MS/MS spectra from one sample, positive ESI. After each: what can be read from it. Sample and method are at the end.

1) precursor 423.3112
140.068,"105"
141.090,"128" <C8H13O2+>
155.106,"521" <C9H15O2+>
171.100,"110" <C9H15O3+>
179.142,"173" <C12H19O+>
235.203,"170" <C16H27O+ loss of C9H16O4>
251.200,"174" <C16H27O2+ loss of C9H16O3>
252.204,"89"
253.204,"128"
265.220,"107"
269.215,"110"
275.193,"103"
277.213,"107" <C18H29O2+ loss of C7H14O3>
307.158,"105"
387.287,"242" <C25H39O3+ loss of 2 H2O>
388.284,"105"
389.297,"99"
405.298,"667" <C25H41O4+ loss of H2O>
406.306,"156"
407.319,"203"
421.329,"113"
423.308,"1000" <precursor>
-> Tentative composition C25H43O5+. Estimated probability 0.63. Observed at 292 s.

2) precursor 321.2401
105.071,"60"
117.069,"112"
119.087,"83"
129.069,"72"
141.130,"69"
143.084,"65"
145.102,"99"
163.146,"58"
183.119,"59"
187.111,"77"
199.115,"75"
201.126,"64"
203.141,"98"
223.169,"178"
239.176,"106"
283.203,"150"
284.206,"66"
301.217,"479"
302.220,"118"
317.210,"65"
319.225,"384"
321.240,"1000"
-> Tentative composition C20H33O3+. Observed at 350 s.

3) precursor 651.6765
150.031,"44"
157.022,"45"
158.968,"101"
195.113,"47"
226.957,"92"
227.000,"47"
235.129,"47"
256.266,"50" <C16H34NO+>
325.206,"53"
326.340,"1000" <C21H44NO+>
327.344,"277"
329.213,"49"
379.923,"45"
381.928,"48"
455.148,"52"
515.891,"46"
517.905,"59"
578.383,"43"
611.837,"48"
614.389,"51"
649.436,"79"
649.451,"59"
-> Tentative composition C42H87N2O2+. This ion alone may not settle the call. Estimated probability 0.79. Observed at 580 s.

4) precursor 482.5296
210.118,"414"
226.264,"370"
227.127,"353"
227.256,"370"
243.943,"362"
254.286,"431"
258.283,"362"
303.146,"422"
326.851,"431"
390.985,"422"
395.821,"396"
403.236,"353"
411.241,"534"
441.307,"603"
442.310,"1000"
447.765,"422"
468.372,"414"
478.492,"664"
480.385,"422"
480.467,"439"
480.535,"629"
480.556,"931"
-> Reads as inorganic or metal-containing ion. This scan alone may not settle the call. Estimated probability 0.59. Observed at 711 s.

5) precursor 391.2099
135.088,"55"
151.037,"148"
175.079,"126"
175.105,"59"
193.079,"57"
199.072,"63" <C11H12NaO2+ loss of C9H20O4>
200.071,"54"
231.103,"81"
241.121,"59" <C14H18NaO2+ loss of C6H14O4>
247.134,"156" <C15H19O3+ loss of C5H13NaO3>
285.108,"80"
286.112,"67"
287.160,"281" <C16H24NaO3+ loss of C4H8O3>
288.164,"114"
299.145,"57" <C13H24NaO6+ loss of C7H8>
303.120,"1000" <C15H20NaO5+ loss of C5H12O>
304.120,"97"
305.126,"70"
339.131,"61"
357.207,"171"
358.208,"59"
391.210,"143" <precursor>
-> Tentative composition C20H32NaO6+. This ion alone may not settle the call. Estimated probability 0.52. Observed at 241 s.

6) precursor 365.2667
122.046,"65"
128.952,"56"
149.091,"112"
158.962,"96"
177.127,"94" <C12H17O+ loss of C10H20O3>
193.121,"88" <C12H17O2+ loss of C10H20O2>
221.191,"60" <C15H25O+ loss of C7H12O3>
226.955,"82"
251.163,"78" <C15H23O3+ loss of C7H14O>
251.188,"68"
262.159,"150"
263.162,"1000" <C16H23O3+ loss of C6H14O>
264.165,"294"
279.173,"55"
286.307,"84"
289.245,"114"
297.818,"73"
320.775,"63"
337.934,"60"
347.255,"139" <C22H35O3+ loss of H2O>
348.256,"127"
365.267,"749" <precursor>
-> Tentative composition C22H37O4+. This scan alone may not settle the call. Estimated probability 0.66. Observed at 437 s.

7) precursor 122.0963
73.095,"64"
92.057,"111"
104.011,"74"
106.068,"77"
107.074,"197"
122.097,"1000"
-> [M+H]+ of C8H11N; best candidate, uncertain: N,N-Dimethylaniline, CN(C)c1ccccc1. Observed at 366 s.

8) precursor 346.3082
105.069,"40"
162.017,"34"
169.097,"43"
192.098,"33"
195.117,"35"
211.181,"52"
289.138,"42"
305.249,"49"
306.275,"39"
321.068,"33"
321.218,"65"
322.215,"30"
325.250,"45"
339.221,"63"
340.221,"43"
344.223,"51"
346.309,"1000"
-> Tentative composition C23H40NO+. This scan alone may not settle the call. Observed at 532 s.

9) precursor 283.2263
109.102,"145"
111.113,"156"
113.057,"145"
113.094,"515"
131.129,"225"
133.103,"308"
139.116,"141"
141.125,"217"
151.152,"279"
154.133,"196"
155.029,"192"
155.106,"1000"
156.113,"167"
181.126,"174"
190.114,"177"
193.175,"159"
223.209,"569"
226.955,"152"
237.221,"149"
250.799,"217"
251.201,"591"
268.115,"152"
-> Tentative composition C17H31O3+. Much of the strong signal is not assigned to this ion. Observed at 410 s.

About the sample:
Source: Cyanobacteria
MS platform: maXis
Study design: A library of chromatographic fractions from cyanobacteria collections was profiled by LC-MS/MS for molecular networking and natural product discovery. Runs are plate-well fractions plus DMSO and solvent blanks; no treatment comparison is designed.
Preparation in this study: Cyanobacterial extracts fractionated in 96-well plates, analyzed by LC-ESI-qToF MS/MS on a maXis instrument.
Sample: method: LC-ESI-qToF MS/MS, maXis
Data set: Cyanobacteria
MassIVE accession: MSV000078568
